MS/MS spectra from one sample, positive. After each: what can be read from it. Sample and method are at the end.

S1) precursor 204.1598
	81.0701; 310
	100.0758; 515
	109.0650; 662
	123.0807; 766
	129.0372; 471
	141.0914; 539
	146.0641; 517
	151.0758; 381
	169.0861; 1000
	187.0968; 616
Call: Best ion formula, uncertain: C10H22NO3+. Some main peaks are unassigned, so the spectrum may be mixed. Elutes at 93 s.

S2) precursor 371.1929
	70.0655; 59 "C4H8N+"
	85.0286; 69 "C4H5O2+"
	87.0442; 34 "C4H7O2+"
	101.0599; 33 "C5H9O2+"
	113.0599; 41 "C6H9O2+"
	143.0706; 225 "C7H11O3+"
	167.0705; 38 "C9H11O3+"
	185.0814; 44 "C9H13O4+"
	187.1085; 75 "C8H15N2O3+"
	371.1929; 1000 "precursor"
Call: Likely formula C16H26N4O6 ([M+H]+, ion C16H27N4O6+). A better scan would help confirm this. Elutes at 95 s.

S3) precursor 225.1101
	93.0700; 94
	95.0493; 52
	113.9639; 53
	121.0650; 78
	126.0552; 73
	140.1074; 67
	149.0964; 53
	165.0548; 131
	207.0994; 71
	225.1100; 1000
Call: Composition C10H18NaO4+; not identified further. A better scan would help confirm this. Elutes at 96 s.

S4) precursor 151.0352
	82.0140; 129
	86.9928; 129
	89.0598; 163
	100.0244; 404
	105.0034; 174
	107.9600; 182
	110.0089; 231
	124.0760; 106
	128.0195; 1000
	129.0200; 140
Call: Probably not a sample metabolite as such: magnesium adduct ion, MgC5H7N2O2+. Elutes at 96 s.

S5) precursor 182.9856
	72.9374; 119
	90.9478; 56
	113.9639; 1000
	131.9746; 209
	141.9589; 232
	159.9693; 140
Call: Reads as inorganic or metal-containing ion. Elutes at 98 s.

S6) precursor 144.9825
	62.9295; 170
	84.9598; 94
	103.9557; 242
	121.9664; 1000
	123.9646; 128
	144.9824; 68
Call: Reads as inorganic or metal-containing ion. Elutes at 98 s.

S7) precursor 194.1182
	58.0656; 130 "C3H8N+"
	89.0598; 387
	109.9589; 322
	121.1014; 130 "C9H13+ loss of C2H3NO2"
	135.0443; 381 "C8H7O2+ loss of C3H9N"
	135.0807; 143 "C9H11O+ loss of C2H5NO"
	141.9707; 101
	149.0963; 140 "C10H13O+ loss of CH3NO"
	170.9733; 202
	194.1181; 1000 "precursor"
Call: Best ion formula, uncertain: C11H16NO2+. Elutes at 99 s.

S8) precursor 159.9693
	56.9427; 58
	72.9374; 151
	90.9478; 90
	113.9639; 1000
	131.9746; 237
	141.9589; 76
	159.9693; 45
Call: Reads as inorganic or metal-containing ion. Elutes at 99 s.

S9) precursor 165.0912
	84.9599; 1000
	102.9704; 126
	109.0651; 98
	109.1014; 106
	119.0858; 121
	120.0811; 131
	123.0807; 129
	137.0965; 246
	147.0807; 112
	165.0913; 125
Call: Mass differences fit H2O to 147.0807, CO to 137.0965, C2H2O to 123.0807, CH2O2 to 119.0858. Low-mass fragments fit 137.0965 C9H13O+, 123.0807 C8H11O+, 120.0811 C8H10N+, 119.0858 C9H11+, 109.1014 C8H13+, 109.0651 C7H9O+. Elutes at 101 s.

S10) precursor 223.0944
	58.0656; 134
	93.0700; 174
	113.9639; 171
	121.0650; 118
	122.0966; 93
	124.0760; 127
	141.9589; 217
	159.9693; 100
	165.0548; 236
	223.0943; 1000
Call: Likely formula C10H16O4 ([M+Na]+, ion C10H16NaO4+). Elutes at 102 s.

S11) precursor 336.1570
	81.0338; 119 "C5H5O+"
	123.0795; 211 "C6H9N3+•"
	143.0705; 256 "C7H11O3+"
	246.1238; 193 "C13H16N3O2+ loss of C3H6O3"
	258.1242; 434 "C14H16N3O2+ loss of C2H6O3"
	276.1346; 1000 "C14H18N3O3+ loss of C2H4O2"
	277.1379; 141
	300.1346; 164 "C16H18N3O3+ loss of 2 H2O"
	318.1452; 265 "C16H20N3O4+ loss of H2O"
	336.1577; 317 "precursor"
Call: Likely formula C16H21N3O5 ([M+H]+, ion C16H22N3O5+). A better scan would help confirm this. Elutes at 104 s.

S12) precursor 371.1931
	81.0336; 66 "C5H5O+"
	87.0441; 104 "C4H7O2+"
	101.0598; 192 "C5H9O2+"
	113.0600; 126 "C6H9O2+"
	143.0705; 401 "C7H11O3+"
	167.0704; 82 "C9H11O3+"
	185.0813; 118 "C9H13O4+"
	212.1030; 124 "C9H14N3O3+"
	225.1235; 73 "C11H17N2O3+"
	371.1920; 1000 "precursor"
Call: Likely formula C16H26N4O6 ([M+H]+, ion C16H27N4O6+). A better scan would help confirm this. Elutes at 106 s.

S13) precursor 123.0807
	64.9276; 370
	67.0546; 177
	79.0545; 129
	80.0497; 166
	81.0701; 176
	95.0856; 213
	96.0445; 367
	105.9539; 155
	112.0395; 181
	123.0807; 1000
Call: Composition C8H11O+; not identified further. Elutes at 106 s.

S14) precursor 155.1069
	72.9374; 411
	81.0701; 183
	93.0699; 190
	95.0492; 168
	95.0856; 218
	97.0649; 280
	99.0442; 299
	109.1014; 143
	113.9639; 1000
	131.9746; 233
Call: Likely formula C9H14O2 ([M+H]+, ion C9H15O2+). Elutes at 107 s.

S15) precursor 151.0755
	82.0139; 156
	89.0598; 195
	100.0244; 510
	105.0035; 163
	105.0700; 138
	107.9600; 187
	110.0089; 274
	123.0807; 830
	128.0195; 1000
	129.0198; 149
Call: Composition C9H11O2+; not identified further. Some main peaks are unassigned, so the spectrum may be mixed. Elutes at 108 s.

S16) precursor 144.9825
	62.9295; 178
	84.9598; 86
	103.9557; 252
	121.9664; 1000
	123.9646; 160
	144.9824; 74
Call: Reads as inorganic or metal-containing ion. Elutes at 108 s.

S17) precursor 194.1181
	58.0657; 154 "C3H8N+"
	89.0598; 329
	109.9588; 221
	133.0863; 77
	135.0443; 550 "C8H7O2+ loss of C3H9N"
	141.9708; 88
	153.9488; 76
	170.9732; 150
	172.9777; 75
	194.1181; 1000 "precursor"
Call: Likely formula C11H15NO2 ([M+H]+, ion C11H16NO2+). Elutes at 110 s.

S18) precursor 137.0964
	67.0546; 346 "C5H7+ loss of C4H6O"
	91.0542; 330 "C7H7+ loss of C2H6O"
	93.0699; 423 "C7H9+ loss of C2H4O"
	95.0491; 227 "C6H7O+ loss of C3H6"
	95.0856; 227 "C7H11+ loss of C2H2O"
	110.0602; 377
	113.9639; 370
	121.0398; 1000
	128.9509; 302
	137.0964; 960 "precursor"
Call: Best ion formula, uncertain: C9H13O+. Elutes at 112 s.

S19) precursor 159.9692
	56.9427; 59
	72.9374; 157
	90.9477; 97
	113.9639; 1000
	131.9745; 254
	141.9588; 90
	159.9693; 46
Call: Reads as inorganic or metal-containing ion. Elutes at 113 s.

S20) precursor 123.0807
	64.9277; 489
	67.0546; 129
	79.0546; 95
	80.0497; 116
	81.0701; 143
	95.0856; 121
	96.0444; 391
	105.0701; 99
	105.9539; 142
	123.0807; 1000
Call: Likely formula C8H10O ([M+H]+, ion C8H11O+). Elutes at 118 s.

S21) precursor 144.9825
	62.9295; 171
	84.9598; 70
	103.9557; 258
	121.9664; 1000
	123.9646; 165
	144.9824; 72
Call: Reads as inorganic or metal-containing ion. Elutes at 119 s.

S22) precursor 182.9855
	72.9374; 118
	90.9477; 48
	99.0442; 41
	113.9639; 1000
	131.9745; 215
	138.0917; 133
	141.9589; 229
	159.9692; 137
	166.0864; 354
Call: Reads as inorganic or metal-containing ion. Elutes at 121 s.

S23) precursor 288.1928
	72.0811; 125 "C4H10N+"
	75.0556; 133 "C2H7N2O+"
	86.0965; 323 "C5H12N+"
	116.0708; 83 "C5H10NO2+"
	129.1024; 168 "C6H13N2O+"
	143.1181; 1000 "C7H15N2O+"
	144.1214; 104
	171.1130; 126 "C8H15N2O2+"
	208.8834; 81
	264.8731; 79
Call: Likely formula C13H25N3O4 ([M+H]+, ion C13H26N3O4+). Elutes at 122 s.

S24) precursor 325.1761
	55.0547; 44 "C4H7+"
	83.0493; 16 "C5H7O+"
	101.0598; 51 "C5H9O2+"
	163.0867; 27 "C9H11N2O+"
	189.1026; 22 "C11H13N2O+"
	207.1131; 39 "C11H15N2O2+"
	225.1235; 172 "C11H17N2O3+"
	226.1270; 22
	280.1655; 13
	325.1760; 1000 "precursor"
Call: Best ion formula, uncertain: C16H25N2O5+. Elutes at 123 s.

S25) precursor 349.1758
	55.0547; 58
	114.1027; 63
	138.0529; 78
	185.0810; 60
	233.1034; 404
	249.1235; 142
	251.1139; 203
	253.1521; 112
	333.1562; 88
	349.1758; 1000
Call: Best ion formula, uncertain: C18H25N2O5+. A better scan would help confirm this. Elutes at 129 s.

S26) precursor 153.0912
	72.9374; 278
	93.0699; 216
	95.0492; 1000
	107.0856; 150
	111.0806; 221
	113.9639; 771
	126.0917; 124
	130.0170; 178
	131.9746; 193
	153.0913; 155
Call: Mass differences fit C2H2O to 111.0806, CH2O2 to 107.0856, C2H4O2 to 93.0699. Low-mass fragments fit 111.0806 C7H11O+, 107.0856 C8H11+, 95.0492 C6H7O+, 93.0699 C7H9+. Elutes at 129 s.

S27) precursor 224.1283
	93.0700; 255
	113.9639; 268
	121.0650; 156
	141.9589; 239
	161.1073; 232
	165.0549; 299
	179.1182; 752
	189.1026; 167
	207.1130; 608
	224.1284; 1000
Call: Best ion formula, uncertain: C12H18NO3+. Some main peaks are unassigned, so the spectrum may be mixed. Elutes at 131 s.

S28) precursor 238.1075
	55.0547; 428 "C4H7+"
	101.0598; 527 "C5H9O2+"
	111.0807; 525 "C7H11O+"
	164.1073; 605 "C10H14NO+ loss of C2H2O3"
	165.1026; 541
	180.1022; 387 "C10H14NO2+ loss of C2H2O2"
	192.1022; 1000 "C11H14NO2+ loss of CH2O2"
	193.0974; 539
	221.0922; 549
	238.1071; 888 "precursor"
Call: Likely formula C12H15NO4 ([M+H]+, ion C12H16NO4+). Elutes at 133 s.

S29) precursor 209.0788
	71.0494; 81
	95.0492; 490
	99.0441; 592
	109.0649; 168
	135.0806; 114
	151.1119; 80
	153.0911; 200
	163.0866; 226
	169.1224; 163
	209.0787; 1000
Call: Low-mass fragments fit 109.0649 C7H9O+, 99.0441 C5H7O2+, 95.0492 C6H7O+, 71.0494 C4H7O+. Elutes at 138 s.

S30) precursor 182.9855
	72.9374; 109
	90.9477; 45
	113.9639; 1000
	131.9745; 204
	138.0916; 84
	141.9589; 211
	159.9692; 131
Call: Reads as inorganic or metal-containing ion. Elutes at 142 s.

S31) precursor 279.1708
	96.0444; 65 "C5H6NO+"
	106.0653; 96 "C7H8N+"
	121.0888; 50 "C8H11N+•"
	166.0864; 183 "C9H12NO2+"
	221.1326; 74
	233.1650; 133 "C14H21N2O+ loss of CH2O2"
	260.1395; 97
	261.1436; 41
	263.1429; 39
	279.1702; 1000 "precursor"
Call: Likely formula C15H22N2O3 ([M+H]+, ion C15H23N2O3+). Elutes at 143 s.

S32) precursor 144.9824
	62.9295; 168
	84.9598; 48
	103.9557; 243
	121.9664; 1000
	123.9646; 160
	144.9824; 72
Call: Reads as inorganic or metal-containing ion. Elutes at 144 s.

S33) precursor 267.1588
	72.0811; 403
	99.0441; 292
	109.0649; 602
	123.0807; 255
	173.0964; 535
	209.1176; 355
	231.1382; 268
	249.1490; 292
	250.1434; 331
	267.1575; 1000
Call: Mass differences fit H2O to 249.1490, 2 H2O to 231.1382. Low-mass fragments fit 123.0807 C8H11O+, 109.0649 C7H9O+, 99.0441 C5H7O2+, 72.0811 C4H10N+. Elutes at 147 s.

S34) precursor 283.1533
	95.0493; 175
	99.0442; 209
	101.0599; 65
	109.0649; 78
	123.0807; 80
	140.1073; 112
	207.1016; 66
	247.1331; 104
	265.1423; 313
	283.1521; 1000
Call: Mass differences fit H2O to 265.1423, 2 H2O to 247.1331. Low-mass fragments fit 140.1073 C8H14NO+, 123.0807 C8H11O+, 109.0649 C7H9O+, 101.0599 C5H9O2+, 99.0442 C5H7O2+, 95.0493 C6H7O+. Elutes at 153 s.

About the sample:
Organism: Homo sapiens
MS platform: Q Exactive
Study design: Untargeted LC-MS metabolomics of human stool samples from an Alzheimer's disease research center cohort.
Material: stool
Data set: U19 Stanford ADRC Samples
